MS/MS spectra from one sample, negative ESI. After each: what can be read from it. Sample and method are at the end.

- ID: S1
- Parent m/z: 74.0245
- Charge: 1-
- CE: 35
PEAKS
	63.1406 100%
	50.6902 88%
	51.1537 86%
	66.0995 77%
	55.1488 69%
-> Composition C2H4NO2-; not identified further. Possibly formed in the source. Much of the strong signal is not assigned to this ion. RT = 254 s

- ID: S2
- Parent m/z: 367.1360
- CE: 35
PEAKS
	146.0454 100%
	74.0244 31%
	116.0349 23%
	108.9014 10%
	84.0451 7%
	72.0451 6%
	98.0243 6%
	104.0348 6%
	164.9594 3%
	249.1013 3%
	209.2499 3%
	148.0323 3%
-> Formula: undetermined. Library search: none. RT = 256 s

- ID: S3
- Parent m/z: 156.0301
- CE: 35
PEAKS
	59.0135 100% = C2H3O2- (C4H3NO2 lost)
	60.0168 3%
-> Ion C6H6NO4-, likely [M-H]- of C6H7NO4; structure open. (p = 0.88). RT = 347 s

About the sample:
Organism: Vibrio cholerae
Instrument: Thermo Fusion Orbitrap
Material: bacterial cells
Method: hilic neg
Genotype: wild type
Strain: N16961 background
This injection: sample source: Bacterial origin
Dataset: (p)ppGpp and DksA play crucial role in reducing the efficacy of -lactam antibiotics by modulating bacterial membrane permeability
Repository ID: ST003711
